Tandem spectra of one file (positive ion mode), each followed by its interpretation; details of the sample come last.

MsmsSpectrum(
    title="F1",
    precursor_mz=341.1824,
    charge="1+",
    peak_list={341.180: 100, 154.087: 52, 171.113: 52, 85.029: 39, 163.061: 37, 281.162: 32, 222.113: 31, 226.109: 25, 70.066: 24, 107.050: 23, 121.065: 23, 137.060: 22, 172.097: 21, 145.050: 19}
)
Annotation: Formula candidates: C15H25N4O5+, score 0.30. Mass differences fit C2H4O2 to 281.162. By mass alone: 172.097 C8H14NO3+, 171.113 C8H15N2O2+, 163.061 C6H11O5+, 154.087 C8H12NO2+, 137.060 C8H9O2+, 121.065 C8H9O+, 107.050 C7H7O+, 85.029 C4H5O2+. Observed at 1.1 min.

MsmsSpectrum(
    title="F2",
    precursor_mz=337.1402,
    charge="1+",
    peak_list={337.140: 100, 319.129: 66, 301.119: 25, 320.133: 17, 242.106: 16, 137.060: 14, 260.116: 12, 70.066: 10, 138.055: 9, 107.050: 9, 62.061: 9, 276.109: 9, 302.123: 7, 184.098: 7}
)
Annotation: C16H21N2O6+; most likely C16H20N2O6 as [M+H]+. No structure assigned. Observed at 1.1 min.

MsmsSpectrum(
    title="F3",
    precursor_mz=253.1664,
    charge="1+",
    peak_list={253.168: (100, "C12H21N4O2+ (precursor)"), 225.172: (50, "C11H21N4O+ (CO lost)"), 124.088: (44, "C6H10N3+"), 122.072: (34, "C6H8N3+"), 81.046: (29, "C4H5N2+"), 85.029: (20, "C4H5O2+"), 137.060: (10, "C8H9O2+"), 236.092: 8, 226.175: 8, 73.066: (8, "C4H9O+"), 107.050: (7, "C7H7O+"), 126.056: (7, "C6H8NO2+"), 162.092: (7, "C10H12NO+ (C2H9N3O lost)"), 87.045: (7, "C4H7O2+")}
)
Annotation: C12H21N4O2+; most likely C12H20N4O2 as [M+H]+. No structure assigned. Observed at 1.1 min.

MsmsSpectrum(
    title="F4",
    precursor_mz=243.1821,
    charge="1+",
    peak_list={243.182: (100, "C11H23N4O2+ (precursor)"), 70.066: (44, "C4H8N+"), 116.071: (34, "C5H10NO2+"), 121.065: (27, "C8H9O+"), 69.071: (22, "C5H9+"), 60.057: 21, 175.120: (17, "C6H15N4O2+ (C5H8 lost)"), 107.050: (13, "C7H7O+"), 158.093: (13, "C6H12N3O2+ (C5H11N lost)"), 130.098: (11, "C5H12N3O+"), 198.161: (10, "C10H20N3O+ (CH3NO lost)"), 128.119: (8, "C6H14N3+"), 138.092: (6, "C8H12NO+"), 115.087: (6, "C5H11N2O+")}
)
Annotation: Tentatively CC(C)=CCN=C(N)NCCCC(N)C(=O)O or a related isomer (C11H22N4O2, [M+H]+). Class: Carboxylic acids and derivatives. Observed at 1.2 min.
Candidates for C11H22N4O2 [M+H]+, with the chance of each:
CC(C)=CCN=C(N)NCCCC(N)C(=O)O: 0.35
CC(C)=CCN(CCCC(N)C(=O)O)C(=N)N (in silico): 0.03
not listed: 0.62

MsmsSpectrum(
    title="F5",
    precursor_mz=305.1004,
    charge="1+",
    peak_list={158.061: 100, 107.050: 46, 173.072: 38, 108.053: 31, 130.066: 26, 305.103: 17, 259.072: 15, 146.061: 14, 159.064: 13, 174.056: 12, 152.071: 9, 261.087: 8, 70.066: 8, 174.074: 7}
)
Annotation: Ion formula C14H18NaO6+; adduct and structure open. Another ion of the same compound would help confirm this. Much of the strong signal is not assigned to this ion. Observed at 1.1 min.

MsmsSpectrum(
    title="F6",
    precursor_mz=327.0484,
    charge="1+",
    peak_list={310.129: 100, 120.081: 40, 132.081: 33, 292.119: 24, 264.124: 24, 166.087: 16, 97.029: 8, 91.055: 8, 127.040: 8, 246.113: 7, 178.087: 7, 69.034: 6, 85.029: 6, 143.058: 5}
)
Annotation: By mass alone: 127.040 C6H7O3+, 120.081 C8H10N+, 97.029 C5H5O2+, 91.055 C7H7+, 85.029 C4H5O2+, 69.034 C4H5O+. Observed at 1.0 min.

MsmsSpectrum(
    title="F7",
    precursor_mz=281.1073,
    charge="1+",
    peak_list={123.080: (100, "C6H9N3+•"), 281.108: (83, "C12H17N4O2S+ (precursor)"), 122.072: (25, "C6H8N3+"), 151.124: (15, "C9H15N2+"), 107.050: (11, "C7H7O+"), 85.029: (10, "C4H5O2+"), 121.065: (10, "C8H9O+"), 81.046: (10, "C4H5N2+"), 166.073: 8, 264.125: 7, 137.060: (7, "C8H9O2+"), 165.078: (7, "C7H9N4O+"), 263.140: 6, 124.083: 6}
)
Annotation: Tentatively Cc1ncc(Cn2c(C)c(CCO)sc2=O)c(N)n1 (C12H16N4O2S, [M+H]+). A better scan would help confirm this. Observed at 1.1 min.
Candidates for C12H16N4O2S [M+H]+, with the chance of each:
Cc1ncc(Cn2c(C)c(CCO)sc2=O)c(N)n1: 0.60
not listed: 0.40

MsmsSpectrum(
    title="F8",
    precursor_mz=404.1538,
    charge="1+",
    peak_list={404.155: (100, "C15H27NNaO10+ (precursor)"), 130.087: (16, "C6H12NO2+"), 287.111: (9, "C11H20NaO7+"), 86.097: (8, "C5H12N+"), 100.077: (7, "C5H10NO+"), 84.082: (7, "C5H10N+"), 242.101: (7, "C9H17NNaO5+"), 387.189: 6, 137.060: (6, "C8H9O2+"), 124.076: (5, "C7H10NO+"), 107.050: (4, "C7H7O+"), 70.066: (4, "C4H8N+"), 116.071: (3, "C5H10NO2+"), 244.083: (3, "C10H14NO6+")}
)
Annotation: Tentatively CC(C)(COC1OC(CO)C(O)C(O)C1O)C(O)C(=O)NCCC(=O)O or a related isomer (C15H27NO10, [M+Na]+). Another ion of the same compound would help confirm this. Observed at 1.0 min.

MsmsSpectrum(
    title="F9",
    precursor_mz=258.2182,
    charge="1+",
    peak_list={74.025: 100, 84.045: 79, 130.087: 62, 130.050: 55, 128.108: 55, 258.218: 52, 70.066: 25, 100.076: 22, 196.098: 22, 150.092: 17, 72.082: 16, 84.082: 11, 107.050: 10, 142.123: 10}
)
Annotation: Formula candidates: C13H28N3O2+, score 0.25. By mass alone: 142.123 C8H16NO+, 130.087 C6H12NO2+, 128.108 C7H14NO+, 100.076 C5H10NO+, 84.082 C5H10N+, 84.045 C4H6NO+, 74.025 C2H4NO2+. Observed at 1.1 min.

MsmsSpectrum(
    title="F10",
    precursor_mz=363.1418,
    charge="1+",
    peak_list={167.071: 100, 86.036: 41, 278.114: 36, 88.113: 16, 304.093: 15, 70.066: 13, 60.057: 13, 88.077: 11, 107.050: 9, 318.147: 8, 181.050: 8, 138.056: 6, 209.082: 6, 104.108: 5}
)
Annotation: By mass alone: 138.056 C7H8NO2+, 107.050 C7H7O+, 88.113 C5H14N+, 88.077 C4H10NO+. Observed at 1.1 min.

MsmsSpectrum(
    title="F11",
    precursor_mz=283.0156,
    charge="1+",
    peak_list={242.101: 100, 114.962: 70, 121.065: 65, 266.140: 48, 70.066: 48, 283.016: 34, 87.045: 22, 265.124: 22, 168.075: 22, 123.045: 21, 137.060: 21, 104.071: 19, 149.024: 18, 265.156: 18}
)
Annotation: Unassigned. Observed at 1.2 min.

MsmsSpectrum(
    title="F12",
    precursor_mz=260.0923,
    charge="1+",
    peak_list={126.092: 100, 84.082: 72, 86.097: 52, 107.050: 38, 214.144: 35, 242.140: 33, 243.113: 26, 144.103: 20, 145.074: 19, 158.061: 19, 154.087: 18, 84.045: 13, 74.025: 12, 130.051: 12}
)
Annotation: C14H14NO4+; most likely C14H13NO4 as [M+H]+. No structure assigned. Observed at 1.1 min.

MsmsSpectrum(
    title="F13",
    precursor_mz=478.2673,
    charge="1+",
    peak_list={70.066: (100, "C4H8N+"), 310.177: (67, "C15H24N3O4+"), 478.268: (51, "C23H36N5O6+ (precursor)"), 213.124: (51, "C10H17N2O3+"), 141.103: (32, "C7H13N2O+"), 169.098: (25, "C8H13N2O2+"), 126.056: (24, "C6H8NO2+"), 98.061: (18, "C5H8NO+"), 138.055: (17, "C7H8NO2+"), 195.114: (14, "C10H15N2O2+"), 116.071: (13, "C5H10NO2+"), 204.087: (11, "C8H14NO5+"), 311.180: 10, 266.151: (9, "C13H20N3O3+")}
)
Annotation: Tentatively CC(N)C(=O)N1CCCC1C(=O)N1CCCC1C(=O)N1CCCC1C(=O)N1CCCC1C(=O)O or a related isomer (C23H35N5O6, [M+H]+). Class: Polypeptides. Observed at 1.0 min.
Candidates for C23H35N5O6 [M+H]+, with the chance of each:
CC(N)C(=O)N1CCCC1C(=O)N1CCCC1C(=O)N1CCCC1C(=O)N1CCCC1C(=O)O: 0.43
not listed: 0.57

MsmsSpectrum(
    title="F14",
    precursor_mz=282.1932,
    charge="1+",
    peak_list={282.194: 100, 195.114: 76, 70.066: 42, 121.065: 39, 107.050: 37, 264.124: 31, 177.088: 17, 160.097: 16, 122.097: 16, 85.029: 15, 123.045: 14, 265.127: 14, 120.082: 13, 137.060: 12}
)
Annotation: By mass alone: 122.097 C8H12N+, 120.082 C8H10N+. Observed at 1.0 min.

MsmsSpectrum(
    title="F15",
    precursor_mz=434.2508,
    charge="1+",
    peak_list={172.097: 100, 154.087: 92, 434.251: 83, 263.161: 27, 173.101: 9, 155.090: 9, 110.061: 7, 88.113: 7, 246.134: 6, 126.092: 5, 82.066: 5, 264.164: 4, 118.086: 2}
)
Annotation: Formula candidates: C19H36N3O8+, score 0.52. If C19H36N3O8+: main product ions: 263.161 C11H23N2O5+, 246.134 C11H20NO5+, 172.097 C8H14NO3+, 154.087 C8H12NO2+, 126.092 C7H12NO+, 110.061 C6H8NO+, 88.113 C5H14N+, 82.066 C5H8N+. Observed at 1.1 min.

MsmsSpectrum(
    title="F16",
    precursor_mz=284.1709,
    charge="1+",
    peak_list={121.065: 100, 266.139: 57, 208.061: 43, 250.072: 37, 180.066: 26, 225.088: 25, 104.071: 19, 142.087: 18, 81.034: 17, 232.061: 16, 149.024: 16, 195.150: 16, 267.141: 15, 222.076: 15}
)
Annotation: By mass alone: 104.071 C4H10NO2+, 81.034 C5H5O+. Observed at 1.1 min.

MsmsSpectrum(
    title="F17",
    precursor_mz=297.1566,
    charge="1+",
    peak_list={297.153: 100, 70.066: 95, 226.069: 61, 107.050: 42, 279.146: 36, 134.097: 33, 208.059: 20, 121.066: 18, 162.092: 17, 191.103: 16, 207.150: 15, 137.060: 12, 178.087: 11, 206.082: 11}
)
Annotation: Mass differences fit H2O to 279.146. By mass alone: 134.097 C9H12N+, 121.066 C8H9O+, 107.050 C7H7O+. Observed at 1.0 min.

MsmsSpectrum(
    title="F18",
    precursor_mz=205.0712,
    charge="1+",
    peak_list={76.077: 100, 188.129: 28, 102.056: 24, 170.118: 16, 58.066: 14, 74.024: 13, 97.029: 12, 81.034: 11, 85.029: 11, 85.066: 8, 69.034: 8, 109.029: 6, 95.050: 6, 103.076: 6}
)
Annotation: Ion formula probably C8H13O6+. Much of the strong signal is not assigned to this ion. Observed at 1.2 min.

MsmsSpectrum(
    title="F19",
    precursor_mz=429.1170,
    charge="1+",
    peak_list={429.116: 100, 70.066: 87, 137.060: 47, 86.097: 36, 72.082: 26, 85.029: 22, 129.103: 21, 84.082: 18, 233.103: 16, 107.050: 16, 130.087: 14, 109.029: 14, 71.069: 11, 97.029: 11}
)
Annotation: By mass alone: 137.060 C8H9O2+, 130.087 C6H12NO2+, 129.103 C6H13N2O+, 109.029 C6H5O2+, 107.050 C7H7O+, 97.029 C5H5O2+, 86.097 C5H12N+, 85.029 C4H5O2+, 84.082 C5H10N+. Observed at 1.1 min.

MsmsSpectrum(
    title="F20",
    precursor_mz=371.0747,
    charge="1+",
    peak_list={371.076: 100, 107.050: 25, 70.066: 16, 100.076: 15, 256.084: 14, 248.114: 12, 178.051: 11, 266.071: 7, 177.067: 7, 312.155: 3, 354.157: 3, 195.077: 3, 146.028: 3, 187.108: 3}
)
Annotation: By mass alone: 107.050 C7H7O+, 100.076 C5H10NO+. Observed at 1.2 min.

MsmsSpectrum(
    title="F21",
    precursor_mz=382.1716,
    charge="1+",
    peak_list={220.119: (100, "C9H18NO5+"), 90.056: (58, "C3H8NO2+"), 202.108: (19, "C9H16NO4+"), 221.122: 11, 116.035: (10, "C4H6NO3+"), 184.097: 8, 70.066: (8, "C4H8N+"), 107.050: (8, "C7H7O+"), 124.076: (7, "C7H10NO+"), 86.097: (6, "C5H12N+"), 194.118: (6, "C11H16NO2+"), 72.045: (5, "C3H6NO+"), 85.029: (5, "C4H5O2+"), 98.024: (5, "C4H4NO2+")}
)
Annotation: Tentatively CC(C)(COC1OC(CO)C(O)C(O)C1O)C(O)C(=O)NCCC(=O)O or a related isomer (C15H27NO10, [M+H]+). Class: Fatty Acyls. Observed at 1.0 min.
Candidates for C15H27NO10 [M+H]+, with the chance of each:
CC(C)(COC1OC(CO)C(O)C(O)C1O)C(O)C(=O)NCCC(=O)O: 0.22
not listed: 0.78

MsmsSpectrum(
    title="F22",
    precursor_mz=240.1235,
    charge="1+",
    peak_list={137.060: (100, "C8H9O2+"), 104.071: (27, "C4H10NO2+"), 138.064: 11, 87.045: (9, "C4H7O2+"), 86.061: 3, 122.037: 2, 240.121: 2}
)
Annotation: Tentatively 4-[(4-hydroxy-3-methoxyphenyl)methylamino]butanoic acid, COc1cc(CNCCCC(=O)O)ccc1O or a related isomer (C12H17NO4, [M+H]+). Observed at 1.1 min.

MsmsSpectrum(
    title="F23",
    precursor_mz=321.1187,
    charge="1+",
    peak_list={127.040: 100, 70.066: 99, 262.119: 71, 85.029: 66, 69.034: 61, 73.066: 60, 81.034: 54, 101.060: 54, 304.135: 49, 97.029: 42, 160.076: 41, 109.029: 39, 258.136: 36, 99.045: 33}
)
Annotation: By mass alone: 160.076 C10H10NO+, 127.040 C6H7O3+, 109.029 C6H5O2+, 101.060 C5H9O2+, 99.045 C5H7O2+, 97.029 C5H5O2+, 85.029 C4H5O2+, 81.034 C5H5O+, 73.066 C4H9O+. Observed at 1.2 min.

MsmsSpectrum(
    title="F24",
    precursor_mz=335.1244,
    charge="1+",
    peak_list={173.071: (100, "C10H9N2O+"), 335.125: (35, "C16H19N2O6+ (precursor)"), 174.075: 12, 156.068: 7, 133.053: 5, 155.060: 4}
)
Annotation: Tentatively OCC1OC(ON=Cc2ccnc3ccccc23)C(O)C(O)C1O or a related isomer (C16H18N2O6, [M+H]+). Observed at 1.1 min.
Candidates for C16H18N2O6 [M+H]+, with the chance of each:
OCC1OC(ON=Cc2ccnc3ccccc23)C(O)C(O)C1O: 0.28
OCC1OC(ON=Cc2ccc3ccccc3n2)C(O)C(O)C1O: 0.05
not listed: 0.67

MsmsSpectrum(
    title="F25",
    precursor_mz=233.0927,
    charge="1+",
    peak_list={107.050: (100, "C7H7O+"), 127.051: (83, "C5H7N2O2+"), 187.087: (74, "C11H11N2O+ (CH2O2 lost)"), 233.094: (37, "C12H13N2O3+ (precursor)"), 81.045: (28, "C4H5N2+"), 108.053: 27, 126.055: (26, "C6H8NO2+"), 216.066: (23, "C12H10NO3+ (NH3 lost)"), 150.078: 23, 216.160: 22, 215.082: (17, "C12H11N2O2+ (H2O lost)"), 188.091: 16, 127.059: 14, 216.087: 13}
)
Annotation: C12H13N2O3+; most likely C12H12N2O3 as [M+H]+. No structure assigned. Observed at 1.1 min.

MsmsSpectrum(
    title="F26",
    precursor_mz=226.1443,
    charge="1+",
    peak_list={226.144: (100, "C12H20NO3+ (precursor)"), 123.045: (53, "C7H7O2+"), 108.045: (14, "C6H6NO+"), 126.056: (14, "C6H8NO2+"), 208.097: 12, 70.066: (9, "C4H8N+"), 116.071: (9, "C5H10NO2+"), 137.060: (8, "C8H9O2+ (C4H11NO lost)"), 60.082: (8, "C3H10N+"), 180.066: 7, 84.045: (7, "C4H6NO+"), 209.093: 6, 84.082: (6, "C5H10N+"), 180.102: (5, "C10H14NO2+ (C2H6O lost)")}
)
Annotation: C12H20NO3+; most likely C12H20NO3 as [M]+. No structure assigned. Observed at 1.1 min.

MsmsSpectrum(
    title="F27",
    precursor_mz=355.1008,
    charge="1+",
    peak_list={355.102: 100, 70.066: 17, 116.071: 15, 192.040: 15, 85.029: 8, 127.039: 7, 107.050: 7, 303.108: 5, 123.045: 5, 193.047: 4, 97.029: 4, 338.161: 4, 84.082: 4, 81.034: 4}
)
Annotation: Mass differences fit C6H10O5 to 193.047. By mass alone: 127.039 C6H7O3+, 123.045 C7H7O2+, 116.071 C5H10NO2+, 107.050 C7H7O+, 97.029 C5H5O2+, 85.029 C4H5O2+, 84.082 C5H10N+, 81.034 C5H5O+. Observed at 1.2 min.

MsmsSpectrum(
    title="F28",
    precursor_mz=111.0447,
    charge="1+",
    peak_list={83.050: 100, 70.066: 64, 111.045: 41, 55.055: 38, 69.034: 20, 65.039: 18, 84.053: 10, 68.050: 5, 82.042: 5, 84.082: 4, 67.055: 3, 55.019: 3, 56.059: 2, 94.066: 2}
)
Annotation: Mass differences fit CO to 83.050, C2H2O to 69.034, CH2O2 to 65.039. By mass alone: 83.050 C5H7O+. Observed at 1.2 min.

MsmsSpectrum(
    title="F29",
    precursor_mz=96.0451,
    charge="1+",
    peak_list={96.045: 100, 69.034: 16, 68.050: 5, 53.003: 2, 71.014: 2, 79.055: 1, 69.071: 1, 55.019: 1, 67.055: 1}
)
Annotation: Mass differences fit HCN to 69.034, CO to 68.050. Observed at 1.1 min.

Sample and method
Species: Cyrtopodium glutiniferum
Mass spectrometer: Q Exactive Plus
Preparation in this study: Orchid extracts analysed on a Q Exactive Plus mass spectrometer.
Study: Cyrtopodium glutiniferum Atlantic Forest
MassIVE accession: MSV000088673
